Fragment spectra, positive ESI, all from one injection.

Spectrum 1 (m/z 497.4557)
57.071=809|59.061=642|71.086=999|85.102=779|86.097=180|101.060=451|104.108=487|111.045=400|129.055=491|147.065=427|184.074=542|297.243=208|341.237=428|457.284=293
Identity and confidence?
Small ions: 104.108 C5H14NO+, 86.097 C5H12N+, 85.102 C6H13+, 71.086 C5H11+, 59.061 C2H7N2+, 57.071 C4H9+. Formula: undetermined. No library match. It comes off at 6.9 min.

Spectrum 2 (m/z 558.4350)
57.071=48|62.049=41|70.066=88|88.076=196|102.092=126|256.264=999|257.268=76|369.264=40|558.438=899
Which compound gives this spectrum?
Best ion formula, uncertain: C31H60NO7+. Class: Glycerolipids. This scan alone may not settle the call. Confidence 0.88. It comes off at 6.9 min.
Peak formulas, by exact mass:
- 57.071 C4H9+
- 256.264 C16H34NO+
- 369.264 C21H37O5+
- 558.438 C31H60NO7+ precursor

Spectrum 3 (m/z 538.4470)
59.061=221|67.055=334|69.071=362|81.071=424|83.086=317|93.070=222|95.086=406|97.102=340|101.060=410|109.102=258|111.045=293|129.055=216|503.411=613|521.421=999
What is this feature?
Best ion formula, uncertain: C32H60NO5+. This scan alone may not settle the call. Confidence 0.68. It comes off at 6.9 min.
Peak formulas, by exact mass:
- 67.055 C5H7+
- 69.071 C5H9+
- 81.071 C6H9+
- 83.086 C6H11+
- 93.070 C7H9+
- 95.086 C7H11+
- 97.102 C7H13+
- 101.060 C5H9O2+
- 109.102 C8H13+
- 111.045 C6H7O2+
- 129.055 C6H9O3+
- 503.411 C32H55O4+
- 521.421 C32H57O5+

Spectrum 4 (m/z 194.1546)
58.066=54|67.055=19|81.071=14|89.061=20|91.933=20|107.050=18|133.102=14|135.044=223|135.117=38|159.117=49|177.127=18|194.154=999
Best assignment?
Ion C12H20NO+, likely [M+H]+ of C12H19NO; structure open. It comes off at 7.2 min.

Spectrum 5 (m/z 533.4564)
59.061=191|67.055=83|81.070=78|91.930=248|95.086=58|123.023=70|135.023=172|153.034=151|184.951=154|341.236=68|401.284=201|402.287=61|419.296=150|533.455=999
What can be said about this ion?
Composition C32H62NaO4+; not identified further. Another ion of the same compound would help confirm this. It comes off at 6.8 min.

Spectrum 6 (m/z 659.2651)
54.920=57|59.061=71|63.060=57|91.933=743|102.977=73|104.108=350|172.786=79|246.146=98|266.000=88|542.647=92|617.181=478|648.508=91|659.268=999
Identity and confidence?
Composition C33H50KO7P2+; not identified further. Another ion of the same compound would help confirm this. Some main peaks are unassigned, so the spectrum may be mixed. It comes off at 6.9 min.

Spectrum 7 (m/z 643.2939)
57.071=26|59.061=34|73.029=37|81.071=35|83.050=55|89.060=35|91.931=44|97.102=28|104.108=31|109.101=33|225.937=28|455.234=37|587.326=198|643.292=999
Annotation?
Best ion formula, uncertain: C33H50NaO7P2+. Another ion of the same compound would help confirm this. It comes off at 6.8 min.

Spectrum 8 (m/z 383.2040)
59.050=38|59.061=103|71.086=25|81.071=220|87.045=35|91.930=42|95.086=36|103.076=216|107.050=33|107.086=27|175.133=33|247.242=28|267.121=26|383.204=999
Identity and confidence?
Likely Tributyl citrate, CCCCOC(=O)CC(O)(CC(=O)OCCCC)C(=O)OCCCC (C18H32O7, [M+Na]+). Confidence 0.76. It comes off at 7.0 min.
Chance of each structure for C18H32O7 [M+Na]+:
- Tributyl citrate, CCCCOC(=O)CC(O)(CC(=O)OCCCC)C(=O)OCCCC, p=0.76
- other, p=0.24
Peak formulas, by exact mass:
- 59.050 C3H7O+
- 71.086 C5H11+
- 81.071 C6H9+
- 87.045 C4H7O2+
- 95.086 C7H11+
- 103.076 C5H11O2+ from *C(=O)OCCCC
- 107.050 C7H7O+
- 107.086 C8H11+
- 175.133 C9H19O3+
- 267.121 C12H20NaO5+
- 383.204 C18H32NaO7+ precursor

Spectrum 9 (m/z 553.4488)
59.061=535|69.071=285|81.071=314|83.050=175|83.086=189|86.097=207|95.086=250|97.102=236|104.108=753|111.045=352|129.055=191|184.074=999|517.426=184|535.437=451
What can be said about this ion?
Mass differences fit H2O to 535.437. Small ions: 104.108 C5H14NO+, 97.102 C7H13+, 95.086 C7H11+, 86.097 C5H12N+, 83.086 C6H11+, 81.071 C6H9+, 69.071 C5H9+, 59.061 C2H7N2+. Formula candidates: C34H57N4O2+, score 0.36. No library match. It comes off at 6.8 min.

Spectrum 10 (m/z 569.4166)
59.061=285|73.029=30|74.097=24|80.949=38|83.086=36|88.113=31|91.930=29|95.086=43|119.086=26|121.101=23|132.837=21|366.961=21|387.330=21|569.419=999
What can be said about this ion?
Small ions: 119.086 C9H11+, 95.086 C7H11+, 88.113 C5H14N+, 83.086 C6H11+, 74.097 C4H12N+, 73.029 C3H5O2+, 59.061 C2H7N2+. Formula candidates: C31H57N2O7+, score 0.13. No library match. It comes off at 7.0 min.

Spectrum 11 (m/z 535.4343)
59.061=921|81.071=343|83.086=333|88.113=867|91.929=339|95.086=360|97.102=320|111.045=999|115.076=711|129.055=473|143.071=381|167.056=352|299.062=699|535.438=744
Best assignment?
Small ions: 97.102 C7H13+, 95.086 C7H11+, 88.113 C5H14N+, 83.086 C6H11+, 81.071 C6H9+, 59.061 C2H7N2+. Formula: undetermined. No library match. It comes off at 6.9 min.

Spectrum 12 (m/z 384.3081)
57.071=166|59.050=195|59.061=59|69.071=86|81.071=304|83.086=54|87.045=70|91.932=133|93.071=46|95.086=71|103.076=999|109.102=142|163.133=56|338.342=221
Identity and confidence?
Small ions: 163.133 C8H19O3+, 109.102 C8H13+, 95.086 C7H11+, 87.045 C4H7O2+, 83.086 C6H11+, 81.071 C6H9+, 69.071 C5H9+, 59.061 C2H7N2+, 59.050 C3H7O+, 57.071 C4H9+. Formula candidates: C22H42NO4+, score 0.28. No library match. It comes off at 6.8 min.

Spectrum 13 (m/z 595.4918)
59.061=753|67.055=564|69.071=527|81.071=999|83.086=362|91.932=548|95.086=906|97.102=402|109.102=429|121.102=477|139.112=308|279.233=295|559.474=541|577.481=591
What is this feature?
Best ion formula, uncertain: C36H67O6+. It comes off at 6.9 min.
Peak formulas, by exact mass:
- 67.055 C5H7+
- 69.071 C5H9+
- 81.071 C6H9+
- 83.086 C6H11+
- 95.086 C7H11+
- 97.102 C7H13+
- 109.102 C8H13+
- 121.102 C9H13+
- 139.112 C9H15O+
- 279.233 C18H31O2+
- 559.474 C36H63O4+
- 577.481 C36H65O5+

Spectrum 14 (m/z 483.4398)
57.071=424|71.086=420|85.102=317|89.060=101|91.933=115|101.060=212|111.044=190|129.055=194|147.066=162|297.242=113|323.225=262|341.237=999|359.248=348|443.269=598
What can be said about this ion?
Ion C30H59O4+, likely [M+H]+ of C30H58O4; structure open. Some main peaks are unassigned, so the spectrum may be mixed. It comes off at 6.9 min.

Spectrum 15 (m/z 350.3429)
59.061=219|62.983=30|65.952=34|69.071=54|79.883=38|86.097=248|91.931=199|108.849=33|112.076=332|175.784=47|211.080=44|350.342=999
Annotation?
Ion C23H44NO+, likely [M+H]+ of C23H43NO; structure open. Class: Piperidines. Confidence 0.85. It comes off at 7.1 min.
Peak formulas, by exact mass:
- 69.071 C5H9+
- 86.097 C5H12N+
- 112.076 C6H10NO+
- 350.342 C23H44NO+ precursor

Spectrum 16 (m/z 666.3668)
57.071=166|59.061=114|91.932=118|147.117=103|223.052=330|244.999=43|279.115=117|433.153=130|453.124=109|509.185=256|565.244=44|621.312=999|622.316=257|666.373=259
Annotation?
Mass differences fit C2H7N to 621.312. Small ions: 59.061 C2H7N2+, 57.071 C4H9+. Formula: undetermined. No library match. It comes off at 6.9 min.

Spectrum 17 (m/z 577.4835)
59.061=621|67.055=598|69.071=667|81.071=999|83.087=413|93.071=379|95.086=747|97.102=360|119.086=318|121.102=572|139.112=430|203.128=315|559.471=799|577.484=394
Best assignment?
A weak lead: FA 36:3;O4, C36H66O6, [M+H-H2O]+. Confidence 0.65. It comes off at 6.8 min.
Peak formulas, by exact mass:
- 67.055 C5H7+
- 69.071 C5H9+
- 81.071 C6H9+
- 83.087 C6H11+
- 93.071 C7H9+
- 95.086 C7H11+
- 97.102 C7H13+
- 119.086 C9H11+
- 121.102 C9H13+
- 139.112 C9H15O+
- 203.128 C10H19O4+
- 559.471 C36H63O4+
- 577.484 C36H65O5+ precursor

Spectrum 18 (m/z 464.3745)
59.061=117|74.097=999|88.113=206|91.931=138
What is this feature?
Best ion formula, uncertain: C28H50NO4+. This scan alone may not settle the call. Confidence 0.83. It comes off at 7.2 min.
Peak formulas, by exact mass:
- 74.097 C4H12N+
- 88.113 C5H14N+

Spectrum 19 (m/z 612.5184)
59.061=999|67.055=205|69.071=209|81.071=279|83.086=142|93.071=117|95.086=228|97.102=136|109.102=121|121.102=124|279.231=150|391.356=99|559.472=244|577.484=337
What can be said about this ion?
Best ion formula, uncertain: C36H70NO6+. Confidence 0.53. It comes off at 6.9 min.
Peak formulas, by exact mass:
- 67.055 C5H7+
- 69.071 C5H9+
- 81.071 C6H9+
- 83.086 C6H11+
- 93.071 C7H9+
- 95.086 C7H11+
- 97.102 C7H13+
- 109.102 C8H13+
- 121.102 C9H13+
- 279.231 C18H31O2+
- 391.356 C26H47O2+
- 559.472 C36H63O4+
- 577.484 C36H65O5+

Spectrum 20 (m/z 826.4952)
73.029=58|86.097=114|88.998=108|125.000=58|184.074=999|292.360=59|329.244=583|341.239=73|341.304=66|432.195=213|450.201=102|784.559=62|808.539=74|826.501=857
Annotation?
Small ions: 86.097 C5H12N+, 73.029 C3H5O2+. Formula: undetermined. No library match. It comes off at 6.8 min.

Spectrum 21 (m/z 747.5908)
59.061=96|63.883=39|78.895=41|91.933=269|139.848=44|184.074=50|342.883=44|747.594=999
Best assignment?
Best ion formula, uncertain: C42H84O8P+. This scan alone may not settle the call. It comes off at 7.0 min.

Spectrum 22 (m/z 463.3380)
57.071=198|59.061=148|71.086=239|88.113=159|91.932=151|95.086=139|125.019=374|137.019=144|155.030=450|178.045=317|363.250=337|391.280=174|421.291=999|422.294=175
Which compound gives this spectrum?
Mass differences fit C3H6 to 421.291. Small ions: 95.086 C7H11+, 88.113 C5H14N+, 71.086 C5H11+, 59.061 C2H7N2+, 57.071 C4H9+. Formula: undetermined. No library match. It comes off at 6.8 min.

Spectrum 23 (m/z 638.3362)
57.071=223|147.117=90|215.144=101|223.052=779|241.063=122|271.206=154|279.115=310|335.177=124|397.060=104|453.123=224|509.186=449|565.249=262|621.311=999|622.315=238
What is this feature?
[M+NH4]+ of C33H50O7P2; best candidate, uncertain: CC(C)(C)c1ccc(OP2OCC3(CO2)COP(=O)(Oc2ccc(C(C)(C)C)cc2C(C)(C)C)OC3)c(C(C)(C)C)c1. Confidence 0.55. It comes off at 7.0 min.
Chance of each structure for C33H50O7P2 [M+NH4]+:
- CC(C)(C)c1ccc(OP2OCC3(CO2)COP(=O)(Oc2ccc(C(C)(C)C)cc2C(C)(C)C)OC3)c(C(C)(C)C)c1, p=0.55
- other, p=0.45
Peak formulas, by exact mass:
- 57.071 C4H9+
- 147.117 C11H15+
- 215.144 C15H19O+
- 241.063 C11H14O4P+
- 271.206 C19H27O+
- 397.060 C17H19O7P2+
- 453.123 C21H27O7P2+
- 509.186 C25H35O7P2+
- 565.249 C29H43O7P2+
- 621.311 C33H51O7P2+

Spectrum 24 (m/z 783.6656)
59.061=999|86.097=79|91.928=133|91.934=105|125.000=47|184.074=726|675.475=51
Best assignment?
Small ions: 86.097 C5H12N+, 59.061 C2H7N2+. Formula: undetermined. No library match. It comes off at 7.1 min.

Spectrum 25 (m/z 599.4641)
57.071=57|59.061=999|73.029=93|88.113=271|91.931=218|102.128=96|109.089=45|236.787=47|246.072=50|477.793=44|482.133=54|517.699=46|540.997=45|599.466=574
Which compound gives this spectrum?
Best ion formula, uncertain: C36H64NaO5+. Another ion of the same compound would help confirm this. Some main peaks are unassigned, so the spectrum may be mixed. It comes off at 7.2 min.

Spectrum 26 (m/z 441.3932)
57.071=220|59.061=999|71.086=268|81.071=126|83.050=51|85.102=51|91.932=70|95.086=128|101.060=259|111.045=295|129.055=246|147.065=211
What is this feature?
Ion C27H53O4+, likely [M+H]+ of C27H52O4; structure open. Class: Fatty Acyls. Confidence 0.88. It comes off at 7.0 min.
Chance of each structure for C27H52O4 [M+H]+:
- CCCCCCCCCCCCCOC(=O)CCCCC(=O)OCCCCCCCC (in silico), p=0.14
- other, p=0.86
Peak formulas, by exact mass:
- 57.071 C4H9+
- 71.086 C5H11+
- 81.071 C6H9+
- 83.050 C5H7O+
- 85.102 C6H13+
- 95.086 C7H11+
- 101.060 C5H9O2+
- 111.045 C6H7O2+
- 129.055 C6H9O3+
- 147.065 C6H11O4+

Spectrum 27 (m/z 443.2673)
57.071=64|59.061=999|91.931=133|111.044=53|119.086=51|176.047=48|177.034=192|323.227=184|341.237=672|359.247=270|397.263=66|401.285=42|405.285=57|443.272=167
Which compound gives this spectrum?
Small ions: 119.086 C9H11+, 59.061 C2H7N2+, 57.071 C4H9+. Formula candidates: C24H35N4O4+, score 0.12; C21H39N4O4S+, score 0.09. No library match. It comes off at 6.9 min.

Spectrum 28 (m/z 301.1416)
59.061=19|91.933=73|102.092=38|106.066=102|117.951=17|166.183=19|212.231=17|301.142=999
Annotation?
Small ions: 106.066 C7H8N+, 59.061 C2H7N2+. Formula: undetermined. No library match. It comes off at 7.1 min.

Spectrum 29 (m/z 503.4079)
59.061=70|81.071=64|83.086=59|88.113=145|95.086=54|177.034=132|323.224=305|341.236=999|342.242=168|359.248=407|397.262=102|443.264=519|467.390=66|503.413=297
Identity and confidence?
Small ions: 95.086 C7H11+, 88.113 C5H14N+, 83.086 C6H11+, 81.071 C6H9+, 59.061 C2H7N2+. Formula: undetermined. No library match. It comes off at 6.9 min.

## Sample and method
Source: Homo sapiens
MS platform: Q-Exactive
Preparation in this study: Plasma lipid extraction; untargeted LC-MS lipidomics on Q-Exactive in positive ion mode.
Material: plasma
Method: positive mode LC-MS, Q-Exactive
Clinical group: early-stage lung cancer
Project: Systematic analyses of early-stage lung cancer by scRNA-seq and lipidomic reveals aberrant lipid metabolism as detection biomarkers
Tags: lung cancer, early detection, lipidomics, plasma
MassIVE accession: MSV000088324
